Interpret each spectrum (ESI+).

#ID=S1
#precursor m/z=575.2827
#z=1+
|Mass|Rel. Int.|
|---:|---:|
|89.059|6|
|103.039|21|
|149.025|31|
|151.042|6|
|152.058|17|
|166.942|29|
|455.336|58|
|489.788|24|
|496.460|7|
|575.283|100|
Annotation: Fragments with one fitting formula: 103.039 C4H7O3+, 89.059 C4H9O2+. Observed at 197 s.

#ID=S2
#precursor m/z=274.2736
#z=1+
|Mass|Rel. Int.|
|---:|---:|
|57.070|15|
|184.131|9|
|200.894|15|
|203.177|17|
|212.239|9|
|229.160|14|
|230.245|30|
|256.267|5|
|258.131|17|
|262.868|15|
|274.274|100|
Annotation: Ion formula probably C16H36NO2+. Observed at 198 s.

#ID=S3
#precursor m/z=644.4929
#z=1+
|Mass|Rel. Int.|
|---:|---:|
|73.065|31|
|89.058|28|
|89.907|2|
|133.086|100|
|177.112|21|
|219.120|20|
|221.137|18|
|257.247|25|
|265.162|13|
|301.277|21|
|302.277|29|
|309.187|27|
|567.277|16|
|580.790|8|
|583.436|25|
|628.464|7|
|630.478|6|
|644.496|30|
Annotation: Ion formula probably C32H70NO11+. Observed at 199 s.

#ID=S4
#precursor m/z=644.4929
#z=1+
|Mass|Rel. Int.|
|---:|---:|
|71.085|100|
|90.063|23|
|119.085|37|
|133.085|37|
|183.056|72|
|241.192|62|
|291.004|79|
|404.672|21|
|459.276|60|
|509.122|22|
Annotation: Ion formula probably C32H70NO11+. This scan alone may not settle the call. Observed at 199 s.

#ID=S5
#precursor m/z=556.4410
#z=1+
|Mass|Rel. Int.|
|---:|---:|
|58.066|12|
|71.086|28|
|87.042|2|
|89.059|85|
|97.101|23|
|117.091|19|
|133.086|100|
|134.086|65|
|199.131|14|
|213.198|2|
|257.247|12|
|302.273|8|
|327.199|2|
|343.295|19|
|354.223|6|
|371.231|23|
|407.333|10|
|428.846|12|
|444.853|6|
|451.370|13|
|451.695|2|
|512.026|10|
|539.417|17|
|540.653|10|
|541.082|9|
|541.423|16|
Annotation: Fragments: 133.086 C6H13O3+, 89.059 C4H9O2+, 71.086 C5H11+. C28H62NO9+; most likely C28H58O9 as [M+NH4]+. No structure assigned. Observed at 199 s.
Structure candidates for C28H58O9 [M+NH4]+, most likely first: Octaethylene glycol monododecyl ether, CCCCCCCCCCCCOCCOCCOCCOCCOCCOCCOCCOCCO, p=0.50; not listed, p=0.50

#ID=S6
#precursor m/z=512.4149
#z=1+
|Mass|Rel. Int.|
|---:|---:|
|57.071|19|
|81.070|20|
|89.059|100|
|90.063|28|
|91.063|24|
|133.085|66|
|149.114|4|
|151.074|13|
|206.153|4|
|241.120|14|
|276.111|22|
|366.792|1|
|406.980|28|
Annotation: C26H58NO8+; most likely C26H54O8 as [M+NH4]+. No structure assigned. This scan alone may not settle the call. Observed at 200 s.
Structure candidates for C26H54O8 [M+NH4]+, most likely first: Dodecylheptaglycol, CCCCCCCCCCCCOCCOCCOCCOCCOCCOCCOCCO, p=0.35; CCCCCCCOCCOCCOCCOCCOCCOCCOCCOCCCCC, p=0.03; CCCCCCOCCOCCOCCOCCOCCOCCOCCOCCCCCC, p=0.03; not listed, p=0.59

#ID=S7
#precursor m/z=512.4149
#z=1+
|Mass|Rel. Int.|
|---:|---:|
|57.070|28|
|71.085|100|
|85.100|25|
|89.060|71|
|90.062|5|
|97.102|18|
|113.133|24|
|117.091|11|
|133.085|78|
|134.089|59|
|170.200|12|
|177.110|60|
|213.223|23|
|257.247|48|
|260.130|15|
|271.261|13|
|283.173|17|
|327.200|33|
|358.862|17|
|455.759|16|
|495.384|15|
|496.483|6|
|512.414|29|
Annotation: Composition C26H58NO8+; not identified further. This scan alone may not settle the call. Observed at 200 s.

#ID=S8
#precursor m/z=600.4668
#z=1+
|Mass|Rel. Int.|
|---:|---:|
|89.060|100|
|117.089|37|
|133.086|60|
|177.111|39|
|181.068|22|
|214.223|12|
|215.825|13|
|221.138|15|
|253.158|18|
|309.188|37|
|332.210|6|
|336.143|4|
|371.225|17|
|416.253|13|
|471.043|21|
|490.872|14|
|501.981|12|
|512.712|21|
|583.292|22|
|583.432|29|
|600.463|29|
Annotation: Peaks explained: 253.158 C18H21O+, 221.138 C10H21O5+, 177.111 C8H17O4+, 133.086 C6H13O3+, 89.060 C4H9O2+. [M+NH4]+ of C30H62O10; probably Polidocanol, CCCCCCCCCCCCOCCOCCOCCOCCOCCOCCOCCOCCOCCO or a near isomer. Observed at 201 s.

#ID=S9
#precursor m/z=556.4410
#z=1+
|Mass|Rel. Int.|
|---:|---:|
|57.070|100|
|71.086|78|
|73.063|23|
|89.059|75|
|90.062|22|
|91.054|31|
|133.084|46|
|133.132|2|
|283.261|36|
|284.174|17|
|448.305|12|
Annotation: Fragment formulas: 71.086 C5H11+, 57.070 C4H9+. Tentatively Octaethylene glycol monododecyl ether, CCCCCCCCCCCCOCCOCCOCCOCCOCCOCCOCCOCCO or a related isomer (C28H58O9, [M+NH4]+). Observed at 201 s.
Structure candidates for C28H58O9 [M+NH4]+, most likely first: Octaethylene glycol monododecyl ether, CCCCCCCCCCCCOCCOCCOCCOCCOCCOCCOCCOCCO, p=0.70; not listed, p=0.30

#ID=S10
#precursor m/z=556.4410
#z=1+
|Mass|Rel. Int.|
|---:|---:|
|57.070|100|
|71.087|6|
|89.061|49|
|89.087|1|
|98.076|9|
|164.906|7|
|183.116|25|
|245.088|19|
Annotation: Main product ions: 245.088 C7H17O9+, 183.116 C14H15+, 57.070 C4H9+. Tentatively Octaethylene glycol monododecyl ether, CCCCCCCCCCCCOCCOCCOCCOCCOCCOCCOCCOCCO or a related isomer (C28H58O9, [M+NH4]+). Observed at 201 s.
Structure candidates for C28H58O9 [M+NH4]+, most likely first: Octaethylene glycol monododecyl ether, CCCCCCCCCCCCOCCOCCOCCOCCOCCOCCOCCOCCO, p=0.69; not listed, p=0.31

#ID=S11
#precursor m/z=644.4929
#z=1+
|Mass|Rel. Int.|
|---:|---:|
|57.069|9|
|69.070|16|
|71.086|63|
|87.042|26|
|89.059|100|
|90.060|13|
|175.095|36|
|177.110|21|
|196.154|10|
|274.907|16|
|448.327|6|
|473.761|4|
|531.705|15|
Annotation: Assigned ions: 89.059 C4H9O2+, 71.086 C5H11+, 69.070 C5H9+. [M+NH4]+ of C32H66O11; probably CCCCCCCCCCCCOCCOCCOCCOCCOCCOCCOCCOCCOCCOCCO or a near isomer. Observed at 202 s.
Structure candidates for C32H66O11 [M+NH4]+, most likely first: CCCCCCCCCCCCOCCOCCOCCOCCOCCOCCOCCOCCOCCOCCO, p=0.72; not listed, p=0.28

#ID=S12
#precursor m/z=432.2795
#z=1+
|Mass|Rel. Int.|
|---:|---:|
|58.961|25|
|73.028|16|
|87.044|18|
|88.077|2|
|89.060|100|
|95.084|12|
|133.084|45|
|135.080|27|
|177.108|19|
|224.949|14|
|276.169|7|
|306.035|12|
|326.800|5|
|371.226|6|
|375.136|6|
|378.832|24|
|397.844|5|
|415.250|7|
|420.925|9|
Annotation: [M+NH4]+ of C18H38O10; best candidate, uncertain: Nonaethylene glycol, OCCOCCOCCOCCOCCOCCOCCOCCOCCO. Likely class: Organooxygen compounds. This scan alone may not settle the call. Observed at 202 s.
Structure candidates for C18H38O10 [M+NH4]+, most likely first: Nonaethylene glycol, OCCOCCOCCOCCOCCOCCOCCOCCOCCO, p=0.69; not listed, p=0.31

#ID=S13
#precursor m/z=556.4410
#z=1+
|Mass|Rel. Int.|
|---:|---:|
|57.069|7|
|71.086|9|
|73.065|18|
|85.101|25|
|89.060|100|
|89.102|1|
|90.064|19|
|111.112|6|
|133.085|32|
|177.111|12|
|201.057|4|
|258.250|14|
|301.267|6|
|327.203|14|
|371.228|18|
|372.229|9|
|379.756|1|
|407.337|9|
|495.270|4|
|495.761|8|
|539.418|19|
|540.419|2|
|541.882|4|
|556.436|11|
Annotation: Main product ions: 89.060 C4H9O2+, 85.101 C6H13+. [M+NH4]+ of C28H58O9; probably Octaethylene glycol monododecyl ether, CCCCCCCCCCCCOCCOCCOCCOCCOCCOCCOCCOCCO or a near isomer. Observed at 203 s.
Structure candidates for C28H58O9 [M+NH4]+, most likely first: Octaethylene glycol monododecyl ether, CCCCCCCCCCCCOCCOCCOCCOCCOCCOCCOCCOCCO, p=0.70; not listed, p=0.30

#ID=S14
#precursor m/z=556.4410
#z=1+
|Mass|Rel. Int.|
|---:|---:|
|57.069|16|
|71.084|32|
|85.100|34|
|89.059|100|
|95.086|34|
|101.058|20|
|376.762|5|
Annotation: Peaks explained: 95.086 C7H11+, 89.059 C4H9O2+. [M+NH4]+ of C28H58O9; probably Octaethylene glycol monododecyl ether, CCCCCCCCCCCCOCCOCCOCCOCCOCCOCCOCCOCCO or a near isomer. Observed at 203 s.
Structure candidates for C28H58O9 [M+NH4]+, most likely first: Octaethylene glycol monododecyl ether, CCCCCCCCCCCCOCCOCCOCCOCCOCCOCCOCCOCCO, p=0.71; not listed, p=0.29

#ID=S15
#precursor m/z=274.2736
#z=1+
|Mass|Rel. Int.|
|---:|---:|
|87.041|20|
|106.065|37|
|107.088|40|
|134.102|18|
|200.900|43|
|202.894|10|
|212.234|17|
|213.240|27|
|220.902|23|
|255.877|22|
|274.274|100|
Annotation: Ion formula probably C16H36NO2+. Some main peaks are unassigned, so the spectrum may be mixed. Observed at 203 s.

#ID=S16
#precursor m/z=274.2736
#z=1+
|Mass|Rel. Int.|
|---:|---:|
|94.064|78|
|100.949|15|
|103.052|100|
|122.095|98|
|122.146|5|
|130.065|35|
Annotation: Ion formula probably C16H36NO2+. Observed at 204 s.

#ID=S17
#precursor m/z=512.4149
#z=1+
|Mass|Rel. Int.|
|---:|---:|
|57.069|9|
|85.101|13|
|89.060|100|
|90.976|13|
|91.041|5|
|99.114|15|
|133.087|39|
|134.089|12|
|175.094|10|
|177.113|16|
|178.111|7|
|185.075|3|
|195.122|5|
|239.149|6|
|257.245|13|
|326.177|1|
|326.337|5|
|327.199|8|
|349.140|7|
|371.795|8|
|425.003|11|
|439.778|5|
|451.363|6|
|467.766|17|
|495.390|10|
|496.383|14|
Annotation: Losses from the precursor: NH3 to 495.390. Fragment formulas: 496.383 C25H54NO8+, 177.113 C8H17O4+, 133.087 C6H13O3+, 89.060 C4H9O2+. C26H58NO8+; most likely C26H54O8 as [M+NH4]+. No structure assigned. Observed at 204 s.
Structure candidates for C26H54O8 [M+NH4]+, most likely first: Dodecylheptaglycol, CCCCCCCCCCCCOCCOCCOCCOCCOCCOCCOCCO, p=0.29; CCCCCCOCCOCCOCCOCCOCCOCCOCCOCCCCCC, p=0.03; not listed, p=0.68

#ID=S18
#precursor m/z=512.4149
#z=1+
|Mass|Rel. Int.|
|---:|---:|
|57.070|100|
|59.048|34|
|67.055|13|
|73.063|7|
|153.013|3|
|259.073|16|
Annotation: C26H58NO8+; most likely C26H54O8 as [M+NH4]+. No structure assigned. This scan alone may not settle the call. Observed at 204 s.
Structure candidates for C26H54O8 [M+NH4]+, most likely first: Dodecylheptaglycol, CCCCCCCCCCCCOCCOCCOCCOCCOCCOCCOCCO, p=0.31; not listed, p=0.69

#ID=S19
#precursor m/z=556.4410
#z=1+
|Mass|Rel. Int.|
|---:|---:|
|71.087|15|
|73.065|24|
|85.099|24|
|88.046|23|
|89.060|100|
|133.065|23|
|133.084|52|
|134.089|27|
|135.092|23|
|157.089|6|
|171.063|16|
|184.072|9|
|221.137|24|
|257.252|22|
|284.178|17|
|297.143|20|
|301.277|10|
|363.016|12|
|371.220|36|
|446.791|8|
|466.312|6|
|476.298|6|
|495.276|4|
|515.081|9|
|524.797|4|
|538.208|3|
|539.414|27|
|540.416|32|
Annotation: Losses from the precursor: NH3 to 539.414. Fragment formulas: 539.414 C28H59O9+, 221.137 C10H21O5+, 89.060 C4H9O2+, 73.065 C4H9O+. C28H62NO9+; most likely C28H58O9 as [M+NH4]+. No structure assigned. Observed at 204 s.

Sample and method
Instrument: 6545 Q-TOF LC/MS
Run type: blank
Method: Agilent 6545 Q-TOF LC/MS
Study: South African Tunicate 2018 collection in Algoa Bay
